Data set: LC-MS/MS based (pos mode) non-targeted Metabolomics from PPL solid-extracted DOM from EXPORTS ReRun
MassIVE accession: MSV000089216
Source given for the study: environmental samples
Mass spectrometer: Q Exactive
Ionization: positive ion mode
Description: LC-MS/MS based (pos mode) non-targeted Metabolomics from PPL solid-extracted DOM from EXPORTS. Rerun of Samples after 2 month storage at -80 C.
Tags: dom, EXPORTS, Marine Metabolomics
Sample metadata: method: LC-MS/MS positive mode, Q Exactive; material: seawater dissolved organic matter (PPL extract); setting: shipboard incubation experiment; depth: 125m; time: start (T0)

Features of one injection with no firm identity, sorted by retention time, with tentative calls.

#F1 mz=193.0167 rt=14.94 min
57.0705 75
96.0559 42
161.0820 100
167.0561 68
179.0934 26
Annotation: Likely siloxane background ion. A better scan would help confirm this. (p = 0.93)

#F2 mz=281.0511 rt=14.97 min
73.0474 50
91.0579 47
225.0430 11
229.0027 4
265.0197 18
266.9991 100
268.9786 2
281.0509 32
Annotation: Likely siloxane background ion. (p = 0.95)

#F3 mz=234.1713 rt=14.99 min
57.0706 32 C4H9+ (C8H11N5 lost)
82.1026 4
88.0224 5
95.0608 15 C5H7N2+ (C7H13N3 lost)
96.0563 8 C4H6N3+ (C8H14N2 lost)
98.0967 5 C6H12N+ (C6H8N4 lost)
120.0562 7 C6H6N3+ (C6H14N2 lost)
137.0821 87 C6H9N4+ (C6H11N lost)
161.0822 100 C8H9N4+ (C4H11N lost)
178.1084 42 C8H12N5+ (C4H8 lost)
179.0927 10
193.1445 5 C10H17N4+ (C2H3N lost)
198.2423 5
211.0270 16
219.1388 5
227.0218 36
229.9393 5
234.1702 25 C12H20N5+ precursor
Annotation: Likely formula C12H19N5 ([M+H]+, ion C12H20N5+). (p = 0.75)

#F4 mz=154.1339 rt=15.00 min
57.0454 100 C2H5N2+ (C6H11N lost)
57.0705 17 C4H9+ (C4H7N3 lost)
71.0609 2
96.0808 3
98.0717 44 C4H8N3+ (C4H8 lost)
113.1078 6 C6H13N2+ (C2H3N lost)
154.1341 32 C8H16N3+ precursor
Annotation: Likely formula C8H15N3 ([M+H]+, ion C8H16N3+). (p = 0.89)

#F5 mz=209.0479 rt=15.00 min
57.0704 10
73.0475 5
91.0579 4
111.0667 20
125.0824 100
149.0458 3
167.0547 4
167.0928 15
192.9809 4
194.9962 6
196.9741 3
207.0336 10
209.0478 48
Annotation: By mass alone: 111.0667 C4H7N4+, 57.0704 C4H9+. Formula: undetermined. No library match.

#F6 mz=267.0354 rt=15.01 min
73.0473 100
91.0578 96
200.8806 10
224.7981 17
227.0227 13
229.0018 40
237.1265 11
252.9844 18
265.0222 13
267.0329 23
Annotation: Probably not a sample metabolite as such: iron adduct ion, FeC8H19O4S+. A better scan would help confirm this. (p = 0.83)

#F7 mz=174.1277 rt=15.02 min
71.0608 4
88.0222 20
94.8662 3
118.0656 7 C8H8N+ (C4H8 lost)
131.0737 4 C9H9N+•
132.0812 24 C9H10N+ (C3H6 lost)
159.1044 9 C11H13N+•
167.0556 10
174.1277 100 C12H16N+ precursor
Annotation: Tentatively 2,2,4-Trimethyl-1,2-dihydroquinoline, CC1=CC(C)(C)Nc2ccccc21 (C12H15N, [M+H]+). (p = 0.69).
Structure candidates for C12H15N [M+H]+, most likely first: 69% 2,2,4-Trimethyl-1,2-dihydroquinoline, CC1=CC(C)(C)Nc2ccccc21; 31% something else

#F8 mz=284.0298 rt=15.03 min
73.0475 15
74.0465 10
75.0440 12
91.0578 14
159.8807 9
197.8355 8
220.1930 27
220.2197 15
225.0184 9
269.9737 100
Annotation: Likely inorganic or metal-containing ion. A better scan would help confirm this. (p = 0.78)
